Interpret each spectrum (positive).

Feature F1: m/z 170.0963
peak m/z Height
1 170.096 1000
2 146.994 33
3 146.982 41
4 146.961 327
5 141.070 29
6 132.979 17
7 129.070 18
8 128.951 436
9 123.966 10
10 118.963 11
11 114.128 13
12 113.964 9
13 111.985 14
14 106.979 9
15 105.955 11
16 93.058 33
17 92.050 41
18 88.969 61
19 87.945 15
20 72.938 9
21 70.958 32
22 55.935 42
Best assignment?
Ion formula probably C12H12N+. Eluted at 405 s.

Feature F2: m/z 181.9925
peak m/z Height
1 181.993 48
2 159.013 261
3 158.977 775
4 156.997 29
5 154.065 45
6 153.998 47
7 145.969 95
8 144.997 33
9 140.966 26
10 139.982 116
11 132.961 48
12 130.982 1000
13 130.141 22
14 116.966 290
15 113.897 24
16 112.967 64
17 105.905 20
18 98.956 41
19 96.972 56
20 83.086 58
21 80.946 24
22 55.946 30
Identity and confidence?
Likely inorganic or metal-containing ion. (p = 0.80). Eluted at 406 s.

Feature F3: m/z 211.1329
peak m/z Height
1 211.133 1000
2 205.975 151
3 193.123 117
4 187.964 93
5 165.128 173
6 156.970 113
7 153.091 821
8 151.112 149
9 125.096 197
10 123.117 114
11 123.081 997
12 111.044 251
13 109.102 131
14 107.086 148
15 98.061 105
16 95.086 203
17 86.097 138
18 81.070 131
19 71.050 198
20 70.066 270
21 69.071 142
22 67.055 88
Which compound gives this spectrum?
Precursor loses H2O to 193.123, CH2O2 to 165.128, C2H4O2 to 151.112. Small ions: 165.128 C11H17O+, 151.112 C10H15O+, 125.096 C8H13O+, 123.117 C9H15+, 123.081 C8H11O+, 111.044 C6H7O2+, 109.102 C8H13+, 107.086 C8H11+, 95.086 C7H11+, 86.097 C5H12N+. No confident formula. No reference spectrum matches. Eluted at 409 s.

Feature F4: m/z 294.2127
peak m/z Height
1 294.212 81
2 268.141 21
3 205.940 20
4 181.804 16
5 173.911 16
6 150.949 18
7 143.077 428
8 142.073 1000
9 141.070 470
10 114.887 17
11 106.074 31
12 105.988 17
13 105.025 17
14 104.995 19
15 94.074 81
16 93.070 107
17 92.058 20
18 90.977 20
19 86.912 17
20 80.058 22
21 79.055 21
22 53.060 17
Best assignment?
Ion formula probably C21H26N+. What was isolated is the M+2 isotope of that ion. Eluted at 411 s.

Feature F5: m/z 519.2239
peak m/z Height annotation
1 419.124 329 C23H19N2O6+
2 401.113 92 C23H17N2O5+
3 391.128 190 C22H19N2O5+
4 384.110 109 C23H16N2O4+•
5 378.084 151
6 377.076 106 C20H13N2O6+
7 351.097 213 C19H15N2O5+
8 349.081 93 C19H13N2O5+
9 338.089 178 C18H14N2O5+•
10 224.225 122
11 114.103 1000 C5H12N3+
12 101.108 260 C5H13N2+
13 100.100 93
14 99.092 888 C5H11N2+
15 97.076 234 C5H9N2+
16 87.092 83 C4H11N2+
17 85.077 126 C4H9N2+
18 71.061 154 C3H7N2+
19 70.066 362 C4H8N+
20 69.034 259 C4H5O+
21 58.066 766 C3H8N+
22 56.050 241 C3H6N+
Which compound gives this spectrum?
Tentatively Lurtotecan, CCC1(O)C(=O)OCc2c1cc1n(c2=O)Cc2c-1nc1cc3c(cc1c2CN1CCN(C)CC1)OCCO3 or a related isomer (C28H30N4O6, [M+H]+). (p = 0.58). Eluted at 464 s.

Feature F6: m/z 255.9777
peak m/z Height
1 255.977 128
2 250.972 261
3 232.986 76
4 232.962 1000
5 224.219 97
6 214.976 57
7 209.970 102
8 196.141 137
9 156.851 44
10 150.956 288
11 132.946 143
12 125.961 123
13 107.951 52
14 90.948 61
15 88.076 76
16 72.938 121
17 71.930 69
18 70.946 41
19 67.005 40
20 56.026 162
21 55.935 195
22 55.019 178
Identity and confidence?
Likely inorganic or metal-containing ion. (p = 0.80). Eluted at 468 s.

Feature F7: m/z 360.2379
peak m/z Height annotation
1 352.187 29
2 316.377 37
3 303.335 81
4 303.324 118
5 290.867 31
6 278.850 30
7 273.313 33
8 207.134 31
9 194.089 43
10 193.086 48 C11H13O3+
11 170.810 28
12 151.824 30
13 133.878 29
14 132.883 29
15 120.912 28
16 110.922 30
17 109.048 28
18 107.086 36
19 95.000 29
20 91.032 29
21 74.097 1000 C4H12N+
22 57.071 104 C4H9+
Which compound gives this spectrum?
Composition C18H34NO6+; not identified further. This scan alone may not settle the call. (p = 0.94). Eluted at 476 s.

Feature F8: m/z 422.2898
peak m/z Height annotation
1 422.287 342 C24H40NO5+ precursor
2 417.965 63
3 281.784 63
4 255.065 87
5 224.223 122
6 224.029 70
7 148.939 69
8 115.109 66
9 101.060 67 C5H9O2+
10 74.097 1000 C4H12N+
11 68.948 56
12 60.070 57
Best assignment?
Ion formula probably C24H40NO5+. (p = 0.82). Eluted at 484 s.

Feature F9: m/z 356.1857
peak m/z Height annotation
1 333.407 59
2 303.329 78
3 286.924 58
4 283.097 740 C17H15O4+ (loss of C4H11N)
5 224.216 75
6 224.209 138
7 218.011 68
8 183.910 57
9 173.819 61
10 166.058 69
11 160.973 56
12 106.920 68
13 102.071 54
14 94.950 65
15 78.903 55
16 76.924 51
17 74.097 1000 C4H12N+
18 69.034 98 C4H5O+
19 66.059 60
20 63.910 58
21 57.071 62 C4H9+
What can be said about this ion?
Composition C21H26NO4+; not identified further. This scan alone may not settle the call. (p = 0.95). Eluted at 497 s.

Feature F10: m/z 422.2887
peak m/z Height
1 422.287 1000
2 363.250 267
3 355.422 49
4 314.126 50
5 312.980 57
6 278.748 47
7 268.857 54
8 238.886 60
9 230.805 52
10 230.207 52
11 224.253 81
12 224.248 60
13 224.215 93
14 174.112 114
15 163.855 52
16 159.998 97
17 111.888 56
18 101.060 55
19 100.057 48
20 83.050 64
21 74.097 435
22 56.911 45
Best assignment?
Small ions: 174.112 C8H16NO3+, 101.060 C5H9O2+, 83.050 C5H7O+. No confident formula. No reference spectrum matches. Eluted at 505 s.

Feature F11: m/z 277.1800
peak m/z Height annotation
1 277.180 522 C17H25O3+ precursor
2 274.035 21
3 252.762 24
4 240.965 22
5 237.299 21
6 235.169 1000 C15H23O2+ (loss of C2H2O)
7 220.010 21
8 179.107 213 C11H15O2+ (loss of C6H10O)
9 153.897 20
10 150.865 19
11 144.958 23
12 127.887 21
13 106.897 24
14 94.073 23
15 93.070 29
16 61.085 19
17 57.071 204 C4H9+
Annotation?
Tentatively (2,6-ditert-butyl-4-formylphenyl) acetate, CC(=O)Oc1c(C(C)(C)C)cc(C=O)cc1C(C)(C)C or a related isomer (C17H24O3, [M+H]+). (p = 0.50). Eluted at 506 s.
Ranked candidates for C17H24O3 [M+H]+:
- (2,6-ditert-butyl-4-formylphenyl) acetate, CC(=O)Oc1c(C(C)(C)C)cc(C=O)cc1C(C)(C)C: 0.21
- (2,4-ditert-butyl-6-formylphenyl) acetate, CC(=O)Oc1c(C=O)cc(C(C)(C)C)cc1C(C)(C)C: 0.05
- (3,6-ditert-butyl-2-formylphenyl) acetate, CC(=O)Oc1c(C(C)(C)C)ccc(C(C)(C)C)c1C=O: 0.03
- CC(=O)OC=C1C=C(C(C)(C)C)C(=O)C(C(C)(C)C)=C1: 0.03
- not listed: 0.68

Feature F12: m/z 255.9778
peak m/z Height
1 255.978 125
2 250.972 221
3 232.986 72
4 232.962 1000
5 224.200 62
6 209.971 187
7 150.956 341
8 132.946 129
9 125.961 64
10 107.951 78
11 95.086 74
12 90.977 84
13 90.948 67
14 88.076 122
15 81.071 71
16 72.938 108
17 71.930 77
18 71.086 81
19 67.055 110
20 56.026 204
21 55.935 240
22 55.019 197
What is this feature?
Likely inorganic or metal-containing ion. (p = 0.80). Eluted at 542 s.

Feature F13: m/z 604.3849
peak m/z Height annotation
1 534.967 28
2 522.501 29
3 460.816 31
4 388.725 31
5 303.327 64
6 272.055 41 C14H10NO5+
7 218.768 72
8 218.762 156
9 185.132 33
10 159.117 29
11 151.075 91 C9H11O2+
12 147.015 29
13 145.101 29
14 135.081 34
15 123.081 109 C8H11O+
16 121.065 39
17 109.065 29
18 107.086 51 C8H11+
19 95.086 106 C7H11+
20 95.050 29
21 74.097 1000
22 57.071 49 C4H9+
Annotation?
Ion formula probably C34H54NO8+. The call may need more than this one scan. (p = 0.58). Eluted at 562 s.

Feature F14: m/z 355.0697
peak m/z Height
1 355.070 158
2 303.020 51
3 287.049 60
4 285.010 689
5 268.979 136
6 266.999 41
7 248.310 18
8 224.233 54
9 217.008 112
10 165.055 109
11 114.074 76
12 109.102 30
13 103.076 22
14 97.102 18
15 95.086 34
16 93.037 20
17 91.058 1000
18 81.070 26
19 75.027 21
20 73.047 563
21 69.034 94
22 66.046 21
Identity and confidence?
Likely siloxane background ion. (p = 0.95). Eluted at 562 s.

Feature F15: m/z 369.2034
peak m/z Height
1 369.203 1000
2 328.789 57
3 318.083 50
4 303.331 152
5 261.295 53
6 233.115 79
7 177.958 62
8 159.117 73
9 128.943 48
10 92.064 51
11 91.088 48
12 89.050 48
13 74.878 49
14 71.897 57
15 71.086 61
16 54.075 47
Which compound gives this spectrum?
Ion formula probably C21H30NaO4+. Eluted at 576 s.

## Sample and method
MS platform: Q Exactive HF
Preparation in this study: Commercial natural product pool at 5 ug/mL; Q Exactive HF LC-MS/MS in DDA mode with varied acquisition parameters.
Run details: material: commercial natural products pool; method: DDA, MS2 resolution 60K; dose: 5 ug/mL
Study: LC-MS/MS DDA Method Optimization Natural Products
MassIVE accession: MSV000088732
